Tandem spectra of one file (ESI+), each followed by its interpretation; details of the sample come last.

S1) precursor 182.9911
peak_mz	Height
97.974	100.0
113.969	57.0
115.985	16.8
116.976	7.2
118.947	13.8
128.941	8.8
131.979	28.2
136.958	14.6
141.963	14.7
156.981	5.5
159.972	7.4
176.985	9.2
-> Reads as inorganic or metal-containing ion. (p = 0.80). RT 8 s.

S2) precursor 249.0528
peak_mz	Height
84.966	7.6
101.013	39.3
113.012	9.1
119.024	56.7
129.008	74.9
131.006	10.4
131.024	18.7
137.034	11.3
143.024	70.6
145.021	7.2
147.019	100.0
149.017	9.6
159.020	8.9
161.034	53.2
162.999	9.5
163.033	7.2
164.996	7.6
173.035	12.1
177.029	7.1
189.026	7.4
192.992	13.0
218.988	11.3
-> Likely calcium adduct ion: CaC11H14N2Cl+. (p = 0.58). RT 20 s.

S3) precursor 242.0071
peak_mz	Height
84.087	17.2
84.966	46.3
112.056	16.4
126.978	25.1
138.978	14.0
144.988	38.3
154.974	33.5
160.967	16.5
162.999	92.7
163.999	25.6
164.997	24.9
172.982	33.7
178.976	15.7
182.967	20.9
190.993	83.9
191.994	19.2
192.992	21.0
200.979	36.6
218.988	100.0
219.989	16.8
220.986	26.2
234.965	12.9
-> Reads as inorganic or metal-containing ion. (p = 0.80). RT 22 s.

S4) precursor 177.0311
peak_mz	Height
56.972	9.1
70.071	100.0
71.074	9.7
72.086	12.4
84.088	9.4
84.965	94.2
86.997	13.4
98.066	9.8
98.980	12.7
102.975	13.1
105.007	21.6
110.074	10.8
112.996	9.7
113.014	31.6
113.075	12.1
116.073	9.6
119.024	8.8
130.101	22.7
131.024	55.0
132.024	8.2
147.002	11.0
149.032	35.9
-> Precursor loses CH2O2 + H2O to 113.014. RT 24 s.

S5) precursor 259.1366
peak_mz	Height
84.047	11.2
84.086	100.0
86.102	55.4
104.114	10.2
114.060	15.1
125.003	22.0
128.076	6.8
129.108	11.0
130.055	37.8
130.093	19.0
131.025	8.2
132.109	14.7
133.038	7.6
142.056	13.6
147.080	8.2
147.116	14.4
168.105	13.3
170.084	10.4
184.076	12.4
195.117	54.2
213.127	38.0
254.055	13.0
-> Precursor loses C5H7NO3 to 130.093. RT 33 s.

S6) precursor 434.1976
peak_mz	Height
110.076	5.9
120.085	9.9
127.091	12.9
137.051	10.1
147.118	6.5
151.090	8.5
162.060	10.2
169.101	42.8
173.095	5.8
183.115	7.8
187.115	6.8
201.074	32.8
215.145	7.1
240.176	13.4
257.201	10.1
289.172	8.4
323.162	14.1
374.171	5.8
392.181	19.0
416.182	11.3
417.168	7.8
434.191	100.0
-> Fragments with one fitting formula: 147.118 C11H15+. RT 56 s.

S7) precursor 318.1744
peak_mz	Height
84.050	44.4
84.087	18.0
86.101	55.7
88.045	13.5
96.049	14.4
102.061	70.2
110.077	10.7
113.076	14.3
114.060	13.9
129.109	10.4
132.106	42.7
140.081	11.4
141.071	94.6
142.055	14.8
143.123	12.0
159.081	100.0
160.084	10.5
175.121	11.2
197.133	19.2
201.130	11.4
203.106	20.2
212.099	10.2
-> Likely calcium adduct ion: CaC17H28NO2+. (p = 0.58). RT 145 s.

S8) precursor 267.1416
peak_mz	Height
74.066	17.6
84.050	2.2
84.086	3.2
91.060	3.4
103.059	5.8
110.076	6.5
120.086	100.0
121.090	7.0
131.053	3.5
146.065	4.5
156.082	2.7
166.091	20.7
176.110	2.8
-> Best ion formula, uncertain: C18H19O2+. This spectrum alone may not be enough to confirm it. Much of the strong signal is not assigned to this ion. RT 148 s.

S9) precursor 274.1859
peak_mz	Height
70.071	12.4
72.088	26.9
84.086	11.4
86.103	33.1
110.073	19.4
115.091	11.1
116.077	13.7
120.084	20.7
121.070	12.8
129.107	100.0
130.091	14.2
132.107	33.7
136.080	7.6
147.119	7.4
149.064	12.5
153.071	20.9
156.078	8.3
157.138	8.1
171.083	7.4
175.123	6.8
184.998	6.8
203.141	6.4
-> Unassigned. RT 149 s.

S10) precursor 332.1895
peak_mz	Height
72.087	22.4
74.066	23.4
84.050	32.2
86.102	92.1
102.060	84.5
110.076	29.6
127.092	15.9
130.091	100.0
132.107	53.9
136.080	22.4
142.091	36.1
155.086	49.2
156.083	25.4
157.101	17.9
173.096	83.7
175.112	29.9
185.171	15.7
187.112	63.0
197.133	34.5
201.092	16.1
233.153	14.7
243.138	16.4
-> Best ion formula, uncertain: C19H26NO4+. A better scan would help confirm this. Much of the strong signal is not assigned to this ion. RT 159 s.

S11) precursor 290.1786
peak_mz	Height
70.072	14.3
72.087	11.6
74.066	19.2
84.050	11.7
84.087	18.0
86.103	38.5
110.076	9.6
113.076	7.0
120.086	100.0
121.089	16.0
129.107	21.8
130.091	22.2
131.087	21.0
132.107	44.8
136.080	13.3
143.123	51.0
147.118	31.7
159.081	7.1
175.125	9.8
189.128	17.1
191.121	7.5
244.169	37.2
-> Fragments with one fitting formula: 147.118 C11H15+, 131.087 C10H11+. RT 159 s.

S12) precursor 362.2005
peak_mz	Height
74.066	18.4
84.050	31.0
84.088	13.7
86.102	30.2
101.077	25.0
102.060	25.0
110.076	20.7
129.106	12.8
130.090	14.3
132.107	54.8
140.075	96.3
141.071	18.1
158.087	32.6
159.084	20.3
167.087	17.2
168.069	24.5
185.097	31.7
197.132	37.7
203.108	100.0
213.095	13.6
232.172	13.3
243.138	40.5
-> Fragments with one fitting formula: 141.071 C11H9+. RT 162 s.

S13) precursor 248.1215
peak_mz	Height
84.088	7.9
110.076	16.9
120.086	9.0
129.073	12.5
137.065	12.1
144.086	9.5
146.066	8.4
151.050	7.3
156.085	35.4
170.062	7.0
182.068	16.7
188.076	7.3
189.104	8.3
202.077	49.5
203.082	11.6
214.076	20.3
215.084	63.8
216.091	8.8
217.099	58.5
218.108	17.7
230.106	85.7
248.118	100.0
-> Reads as metal adduct ion. (p = 0.51). RT 164 s.

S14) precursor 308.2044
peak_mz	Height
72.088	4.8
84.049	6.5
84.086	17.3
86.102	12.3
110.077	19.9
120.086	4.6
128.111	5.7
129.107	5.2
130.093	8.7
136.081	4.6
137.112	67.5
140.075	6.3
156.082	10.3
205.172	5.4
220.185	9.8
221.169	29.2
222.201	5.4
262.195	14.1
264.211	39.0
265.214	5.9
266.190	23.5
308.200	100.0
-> Fragments with one fitting formula: 156.082 C11H10N+. RT 165 s.

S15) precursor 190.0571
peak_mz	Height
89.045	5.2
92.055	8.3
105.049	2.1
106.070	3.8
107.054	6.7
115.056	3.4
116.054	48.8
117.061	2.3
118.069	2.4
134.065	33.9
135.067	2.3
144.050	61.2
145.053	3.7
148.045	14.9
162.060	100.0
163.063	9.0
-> Likely aluminium adduct ion: AlC10H11O2+. (p = 0.58). RT 170 s.

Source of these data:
Species: Mus musculus
Instrument: impact
Health: healthy
Treatment: uninfected control
Time: day 14 post-infection
Extract: 50% methanol
Infection phase: post
Material: feces
Method: LC-MS C18 positive ESI, maXis Impact
Latitude and longitude as deposited: 32.84 N, 117.26 W
Accession: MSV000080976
